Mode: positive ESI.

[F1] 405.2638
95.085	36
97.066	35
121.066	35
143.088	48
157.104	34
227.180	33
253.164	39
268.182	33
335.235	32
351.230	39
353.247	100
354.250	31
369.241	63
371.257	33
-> Ion formula C24H37O5+; adduct and structure open. Retention 4.8 min.

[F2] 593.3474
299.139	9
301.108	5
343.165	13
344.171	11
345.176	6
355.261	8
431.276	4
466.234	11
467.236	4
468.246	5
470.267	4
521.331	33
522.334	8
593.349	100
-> No annotation. Retention 4.8 min.

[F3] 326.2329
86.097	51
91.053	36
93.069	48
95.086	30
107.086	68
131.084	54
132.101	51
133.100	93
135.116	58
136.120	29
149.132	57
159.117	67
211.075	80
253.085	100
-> Ion formula C18H32NO4+; adduct and structure open. This scan alone may not settle the call. Retention 4.8 min.

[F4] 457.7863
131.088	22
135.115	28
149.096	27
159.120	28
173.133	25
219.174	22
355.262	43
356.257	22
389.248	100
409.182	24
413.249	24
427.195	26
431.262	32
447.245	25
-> Low-mass fragments fit 173.133 C13H17+. Retention 4.9 min.

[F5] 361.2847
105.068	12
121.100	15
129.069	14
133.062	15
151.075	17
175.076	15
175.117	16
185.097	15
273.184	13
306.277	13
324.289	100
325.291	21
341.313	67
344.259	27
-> Ion formula C22H37N2O2+; adduct and structure open. This scan alone may not settle the call. Some main peaks are unassigned, so the spectrum may be mixed. Retention 5.0 min.

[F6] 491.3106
116.070	47 <C5H10NO2+>
128.070	50 <C6H10NO2+>
173.132	35 <C13H17+>
199.147	35 <C15H19+>
234.148	70 <C14H20NO2+>
255.172	46
327.195	43 <C21H27O3+ (C6H16N2O3 lost)>
333.180	75 <C18H25N2O4+ (C9H18O2 lost)>
342.208	38 <C21H28NO3+ (C6H15NO3 lost)>
355.262	70 <C24H35O2+ (C3H8N2O4 lost)>
445.225	36
473.300	100 <C27H41N2O5+ (H2O lost)>
474.303	42
489.309	41
-> Tentative composition C27H43N2O6+. This scan alone may not settle the call. Retention 5.0 min.

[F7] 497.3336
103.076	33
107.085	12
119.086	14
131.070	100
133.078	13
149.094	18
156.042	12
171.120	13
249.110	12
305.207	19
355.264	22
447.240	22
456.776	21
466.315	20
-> Tentative composition C24H49O10+. Another ion of the same compound would help confirm this. Retention 5.0 min.

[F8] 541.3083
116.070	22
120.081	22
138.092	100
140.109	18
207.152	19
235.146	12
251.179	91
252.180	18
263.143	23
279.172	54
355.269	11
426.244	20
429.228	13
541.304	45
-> Low-mass fragments fit 120.081 C8H10N+, 116.070 C5H10NO2+. Retention 5.1 min.

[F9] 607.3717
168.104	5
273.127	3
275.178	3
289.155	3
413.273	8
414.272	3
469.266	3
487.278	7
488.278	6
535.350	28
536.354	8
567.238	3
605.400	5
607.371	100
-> Unassigned. Retention 5.1 min.

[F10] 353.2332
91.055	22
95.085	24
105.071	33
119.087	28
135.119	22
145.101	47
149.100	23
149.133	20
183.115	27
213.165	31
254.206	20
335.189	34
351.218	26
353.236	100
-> Low-mass fragments fit 149.133 C11H17+, 145.101 C11H13+, 95.085 C7H11+. Retention 5.1 min.

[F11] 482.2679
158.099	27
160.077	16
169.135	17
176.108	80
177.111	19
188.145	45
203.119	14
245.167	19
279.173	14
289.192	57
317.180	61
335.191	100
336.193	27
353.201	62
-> Unassigned. Retention 5.2 min.

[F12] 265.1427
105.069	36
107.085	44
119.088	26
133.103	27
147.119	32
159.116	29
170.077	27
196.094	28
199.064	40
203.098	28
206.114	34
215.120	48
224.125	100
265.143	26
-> Tentative composition C15H21O4+. Some main peaks are unassigned, so the spectrum may be mixed. Retention 5.3 min.

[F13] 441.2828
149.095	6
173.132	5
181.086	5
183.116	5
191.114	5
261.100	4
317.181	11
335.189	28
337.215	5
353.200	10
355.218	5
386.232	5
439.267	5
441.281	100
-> Low-mass fragments fit 173.132 C13H17+. Retention 5.3 min.

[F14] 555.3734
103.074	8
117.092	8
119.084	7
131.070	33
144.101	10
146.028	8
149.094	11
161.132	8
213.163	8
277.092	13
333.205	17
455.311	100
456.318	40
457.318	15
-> Low-mass fragments fit 161.132 C12H17+, 131.070 C6H11O3+, 119.084 C9H11+. Retention 5.3 min.

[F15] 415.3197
107.085	33 <C8H11+>
119.084	36
121.102	26 <C9H13+>
133.103	29
145.102	44 <C11H13+>
147.117	37 <C11H15+>
161.136	34
199.149	28
213.163	58 <C16H21+>
215.180	48 <C16H23+>
227.181	35
241.195	28 <C18H25+ (C9H18O3 lost)>
397.309	100 <C27H41O2+ (H2O lost)>
398.310	34
-> C27H43O3+; most likely C27H46O5 as [M+H-2H2O]+. No structure assigned. Class: Steroids and steroid derivatives. This scan alone may not settle the call. Retention 5.4 min.
Chance of each structure for C27H46O5 [M+H-2H2O]+: trihydroxycholestanoic acid, CC(CCCC(C)C1CCC2C3C(O)CC4CC(O)CCC4(C)C3CC(O)C12C)C(=O)O, p=0.05 | 1beta,3alpha,7alpha-trihydroxy-5beta-cholestan-26-oic acid, CC(CCCC(C)C1CCC2C3C(O)CC4CC(O)CC(O)C4(C)C3CCC12C)C(=O)O, p=0.04 | CC(CCCC(C)C1CC(O)C2C3C(O)CC4CC(O)CCC4(C)C3CCC12C)C(=O)O, p=0.03 | CC(CCCC(C)C1C(O)CC2C3C(O)CC4CC(O)CCC4(C)C3CCC21C)C(=O)O, p=0.03 | other, p=0.85

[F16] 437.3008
135.080	60 <C9H11O+>
147.081	83
149.097	53 <C10H13O+>
157.101	66 <C12H13+>
163.076	89 <C10H11O2+>
175.075	49 <C11H11O2+>
175.111	51 <C12H15O+>
185.096	59 <C13H13O+>
245.188	77 <C17H25O+ (C7H16N2O4 lost)>
255.172	61
342.243	53 <C22H32NO2+ (C2H9NO3 lost)>
401.279	100 <C24H37N2O3+ (2 H2O lost)>
419.291	55 <C24H39N2O4+ (H2O lost)>
420.290	51
-> Tentative composition C24H41N2O5+. Retention 5.4 min.

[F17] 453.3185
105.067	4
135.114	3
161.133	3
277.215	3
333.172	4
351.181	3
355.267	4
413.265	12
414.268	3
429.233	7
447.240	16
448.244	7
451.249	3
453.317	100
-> Tentative composition C24H46NaO6+. Retention 5.6 min.

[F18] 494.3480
85.029	20 <C4H5O2+>
123.043	100 <C7H7O2+>
124.047	6
137.061	6
144.102	16 <C7H14NO2+>
147.117	5 <C11H15+>
163.075	6 <C10H11O2+>
305.247	24 <C20H33O2+ (C8H15NO4 lost)>
333.242	91 <C21H33O3+ (C7H15NO3 lost)>
334.245	32
435.274	14 <C25H39O6+ (C3H9N lost)>
436.280	8
447.243	6
494.348	80 <C28H48NO6+ (precursor)>
-> Tentative composition C28H48NO6+. This scan alone may not settle the call. Retention 5.6 min.

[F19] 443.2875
81.072	1
85.029	3 <C4H5O2+>
91.053	2
133.100	2
136.060	1 <C4H10NO4+>
144.101	1 <C7H14NO2+>
145.098	1
147.119	2
153.100	3 <C6H14N2NaO+>
159.115	2
235.103	3
425.280	2
441.284	3
443.287	100 <C24H40N2NaO4+ (precursor)>
-> Tentative composition C24H40N2NaO4+. This scan alone may not settle the call. Retention 5.6 min.

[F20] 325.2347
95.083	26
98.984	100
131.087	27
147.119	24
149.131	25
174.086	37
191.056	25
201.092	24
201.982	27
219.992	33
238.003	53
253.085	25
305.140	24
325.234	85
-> Unassigned. Retention 5.6 min.

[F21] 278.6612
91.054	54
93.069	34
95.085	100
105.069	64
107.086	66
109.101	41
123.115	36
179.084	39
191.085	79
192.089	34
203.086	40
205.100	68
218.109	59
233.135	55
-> Unknown. Retention 5.6 min.

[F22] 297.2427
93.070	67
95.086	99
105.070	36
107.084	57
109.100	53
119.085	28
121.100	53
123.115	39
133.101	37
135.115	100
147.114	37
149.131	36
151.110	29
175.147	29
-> Ion formula C18H33O3+; adduct and structure open. Retention 5.6 min.

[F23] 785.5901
309.259	47 <C23H33+>
310.262	24
315.227	37
337.251	25 <C24H33O+>
339.268	23 <C24H35O+>
355.263	84 <C24H35O2+>
356.265	29
357.279	100 <C24H37O2+>
358.281	29
373.273	98 <C24H37O3+>
374.278	40
375.283	14
391.283	50 <C24H39O4+>
443.288	37
-> Tentative composition C48H81O8+. Retention 5.7 min.

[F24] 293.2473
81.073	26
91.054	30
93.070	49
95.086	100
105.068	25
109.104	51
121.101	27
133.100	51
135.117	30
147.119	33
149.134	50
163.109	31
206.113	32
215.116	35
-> Ion formula C19H33O2+; adduct and structure open. Some main peaks are unassigned, so the spectrum may be mixed. Retention 5.7 min.

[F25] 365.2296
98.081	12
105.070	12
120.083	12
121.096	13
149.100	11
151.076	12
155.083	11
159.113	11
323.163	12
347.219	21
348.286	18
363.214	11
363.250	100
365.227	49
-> Precursor loses H2O to 347.219. Low-mass fragments fit 105.070 C8H9+. Retention 5.8 min.

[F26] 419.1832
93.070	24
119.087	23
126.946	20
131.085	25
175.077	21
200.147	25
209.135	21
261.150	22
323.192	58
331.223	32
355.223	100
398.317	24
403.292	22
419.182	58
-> Low-mass fragments fit 131.085 C10H11+, 93.070 C7H9+. Retention 5.8 min.

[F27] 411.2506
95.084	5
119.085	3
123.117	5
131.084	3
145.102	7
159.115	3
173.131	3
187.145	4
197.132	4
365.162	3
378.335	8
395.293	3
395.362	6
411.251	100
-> Tentative composition C24H36NaO4+. Retention 5.8 min.

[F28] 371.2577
105.069	24 <C8H9+>
107.084	17
119.086	20 <C9H11+>
133.103	26
145.100	37 <C11H13+>
147.117	24 <C11H15+>
159.117	28 <C12H15+>
171.118	29
173.132	19 <C13H17+ (C11H18O3 lost)>
185.132	14 <C14H17+ (C10H18O3 lost)>
199.148	36 <C15H19+ (C9H16O3 lost)>
213.164	65 <C16H21+ (C8H14O3 lost)>
313.216	16 <C21H29O2+ (C3H6O lost)>
355.263	100
-> Ion formula C24H35O3+; adduct and structure open. Class: Steroids and steroid derivatives. Retention 5.8 min.

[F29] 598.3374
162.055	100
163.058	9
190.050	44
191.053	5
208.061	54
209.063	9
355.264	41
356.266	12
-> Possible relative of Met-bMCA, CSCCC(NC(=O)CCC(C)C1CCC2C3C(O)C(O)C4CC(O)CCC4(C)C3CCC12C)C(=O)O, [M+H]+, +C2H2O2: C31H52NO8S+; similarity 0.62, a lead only. Retention 5.9 min.

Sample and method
Species: Mus musculus
MS platform: maXis
This injection: time: day after treatment: d17; material: feces; method: C18 reverse phase, positive ESI LC-MS/MS; treatment stage: Post-treatment; treatment: 6SL in drinking water
Accession: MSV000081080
